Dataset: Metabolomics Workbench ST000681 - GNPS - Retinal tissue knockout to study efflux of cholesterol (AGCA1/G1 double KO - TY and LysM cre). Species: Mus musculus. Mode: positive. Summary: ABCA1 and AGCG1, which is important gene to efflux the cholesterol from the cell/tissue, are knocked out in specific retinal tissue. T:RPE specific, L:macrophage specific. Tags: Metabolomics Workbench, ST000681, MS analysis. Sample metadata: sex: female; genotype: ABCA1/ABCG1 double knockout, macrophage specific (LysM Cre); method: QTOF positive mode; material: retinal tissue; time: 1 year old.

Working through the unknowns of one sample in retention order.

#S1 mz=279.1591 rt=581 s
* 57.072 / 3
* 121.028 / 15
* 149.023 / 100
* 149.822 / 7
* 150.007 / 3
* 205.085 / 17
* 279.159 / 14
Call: Likely Dibutyl phthalate, CCCCOC(=O)c1ccccc1C(=O)OCCCC or a close isomer (C16H22O4, [M+H]+).
Peak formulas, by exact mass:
- 279.159 = precursor
- 205.085 = C12H13O3+ loss of C4H10O
- 149.023 = C8H5O3+ loss of C8H18O
- 121.028 = C7H5O2+ loss of C9H18O2
Chance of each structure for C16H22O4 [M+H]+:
- Dibutyl phthalate, CCCCOC(=O)c1ccccc1C(=O)OCCCC, p=0.79
- Diisobutyl phthalate, CC(C)COC(=O)c1ccccc1C(=O)OCC(C)C, p=0.04
- other, p=0.17

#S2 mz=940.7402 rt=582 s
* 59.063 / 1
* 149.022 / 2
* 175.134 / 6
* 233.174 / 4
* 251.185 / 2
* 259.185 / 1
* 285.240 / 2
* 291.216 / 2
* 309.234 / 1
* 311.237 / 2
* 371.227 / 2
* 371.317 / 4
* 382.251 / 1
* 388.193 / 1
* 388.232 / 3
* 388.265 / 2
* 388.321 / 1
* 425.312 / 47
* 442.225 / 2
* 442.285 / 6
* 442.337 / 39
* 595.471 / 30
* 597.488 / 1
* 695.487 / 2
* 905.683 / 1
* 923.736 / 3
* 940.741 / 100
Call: Ion formula probably C61H98NO6+.
Peak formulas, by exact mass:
- 940.741 = precursor
- 595.471 = C39H63O4+
- 442.285 = C31H38O2+•
- 425.312 = C24H43NO5+•
- 388.265 = C27H34NO+
- 371.317 = C22H43O4+
- 311.237 = C22H31O+
- 251.185 = C12H27O5+
- 233.174 = C12H25O4+
- 175.134 = C9H19O3+
- 149.022 = C8H5O3+

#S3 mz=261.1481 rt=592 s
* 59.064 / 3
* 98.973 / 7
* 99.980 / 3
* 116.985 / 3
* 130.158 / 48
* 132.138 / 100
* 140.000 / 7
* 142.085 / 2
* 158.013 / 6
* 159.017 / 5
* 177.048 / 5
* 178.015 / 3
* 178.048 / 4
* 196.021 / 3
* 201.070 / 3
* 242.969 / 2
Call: Low-mass fragments fit 132.138 C7H18NO+, 130.158 C8H20N+.

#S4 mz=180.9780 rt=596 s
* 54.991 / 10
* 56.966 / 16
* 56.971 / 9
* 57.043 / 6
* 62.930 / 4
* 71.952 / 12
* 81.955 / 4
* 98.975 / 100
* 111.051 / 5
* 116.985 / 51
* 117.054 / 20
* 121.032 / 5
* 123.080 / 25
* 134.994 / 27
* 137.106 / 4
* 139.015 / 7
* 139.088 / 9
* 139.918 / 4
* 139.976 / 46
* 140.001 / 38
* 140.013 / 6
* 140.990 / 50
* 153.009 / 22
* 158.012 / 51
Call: Reads as inorganic or metal-containing ion. This scan alone may not settle the call.

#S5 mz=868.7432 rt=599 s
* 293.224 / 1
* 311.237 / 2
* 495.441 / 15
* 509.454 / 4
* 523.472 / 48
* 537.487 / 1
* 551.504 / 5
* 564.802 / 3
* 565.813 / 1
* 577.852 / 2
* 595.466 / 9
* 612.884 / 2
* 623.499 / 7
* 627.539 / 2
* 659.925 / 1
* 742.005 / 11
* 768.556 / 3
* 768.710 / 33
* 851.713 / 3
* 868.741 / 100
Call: Composition C55H98NO6+; not identified further. This scan alone may not settle the call.
Peak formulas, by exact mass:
- 868.741 = precursor
- 851.713 = C55H95O6+ loss of NH3
- 768.710 = C47H94NO6+ loss of C8H4
- 623.499 = C41H67O4+
- 551.504 = C35H67O4+
- 523.472 = C33H63O4+
- 509.454 = C32H61O4+
- 495.441 = C31H59O4+
- 311.237 = C22H31O+

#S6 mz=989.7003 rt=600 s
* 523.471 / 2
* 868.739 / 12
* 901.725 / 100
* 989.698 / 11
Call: Ion formula probably C63H98KO6+.
Peak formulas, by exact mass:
- 989.698 = precursor
- 901.725 = C59H97O6+ loss of C4HK

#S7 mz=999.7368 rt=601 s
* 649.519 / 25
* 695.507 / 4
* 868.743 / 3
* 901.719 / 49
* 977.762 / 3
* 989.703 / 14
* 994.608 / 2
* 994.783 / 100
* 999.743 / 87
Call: Ion formula probably C65H100NaO6+. Another ion of the same compound would help confirm this.

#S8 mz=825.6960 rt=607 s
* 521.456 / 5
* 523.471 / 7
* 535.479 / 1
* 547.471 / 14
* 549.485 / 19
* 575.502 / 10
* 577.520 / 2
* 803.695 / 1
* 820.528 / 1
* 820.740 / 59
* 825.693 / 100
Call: Ion formula probably C51H94NaO6+.

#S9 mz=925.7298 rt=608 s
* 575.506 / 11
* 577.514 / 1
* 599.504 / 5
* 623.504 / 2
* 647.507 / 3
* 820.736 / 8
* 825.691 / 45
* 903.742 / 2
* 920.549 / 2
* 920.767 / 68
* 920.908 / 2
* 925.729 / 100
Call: Composition C59H98NaO6+; not identified further. Another ion of the same compound would help confirm this.

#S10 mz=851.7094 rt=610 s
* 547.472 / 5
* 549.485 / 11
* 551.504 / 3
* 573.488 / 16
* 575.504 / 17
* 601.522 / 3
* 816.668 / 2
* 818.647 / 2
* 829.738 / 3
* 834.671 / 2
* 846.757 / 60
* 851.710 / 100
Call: Ion formula probably C53H96NaO6+.

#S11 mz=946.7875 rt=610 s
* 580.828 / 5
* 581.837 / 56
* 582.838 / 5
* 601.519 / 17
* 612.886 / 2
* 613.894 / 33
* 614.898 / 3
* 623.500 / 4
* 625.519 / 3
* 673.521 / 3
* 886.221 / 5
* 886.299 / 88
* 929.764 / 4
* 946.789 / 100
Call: Composition C61H104NO6+; not identified further. Some main peaks are unassigned, so the spectrum may be mixed.

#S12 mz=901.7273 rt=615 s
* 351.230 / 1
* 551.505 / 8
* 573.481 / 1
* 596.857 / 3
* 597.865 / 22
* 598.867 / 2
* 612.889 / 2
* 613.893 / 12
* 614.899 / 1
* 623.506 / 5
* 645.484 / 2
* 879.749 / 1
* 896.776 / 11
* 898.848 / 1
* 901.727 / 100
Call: Composition C57H98NaO6+; not identified further. Another ion of the same compound would help confirm this.

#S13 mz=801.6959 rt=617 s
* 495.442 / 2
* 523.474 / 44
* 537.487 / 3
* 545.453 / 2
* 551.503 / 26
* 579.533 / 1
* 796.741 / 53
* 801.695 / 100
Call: Composition C49H94NaO6+; not identified further. Another ion of the same compound would help confirm this.
Peak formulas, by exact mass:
- 801.695 = precursor
- 523.474 = C33H63O4+

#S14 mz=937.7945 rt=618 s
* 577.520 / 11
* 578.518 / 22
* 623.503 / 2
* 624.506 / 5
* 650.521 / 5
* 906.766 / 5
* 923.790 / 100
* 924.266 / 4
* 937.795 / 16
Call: Composition C59H105N2O6+; not identified further. Another ion of the same compound would help confirm this.

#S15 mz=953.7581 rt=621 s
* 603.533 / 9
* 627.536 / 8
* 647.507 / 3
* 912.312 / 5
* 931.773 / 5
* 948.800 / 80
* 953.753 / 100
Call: Ion formula probably C61H102NaO6+.

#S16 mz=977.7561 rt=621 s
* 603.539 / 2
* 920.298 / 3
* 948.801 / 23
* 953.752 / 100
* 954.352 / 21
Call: Composition C63H102NaO6+; not identified further. Another ion of the same compound would help confirm this.
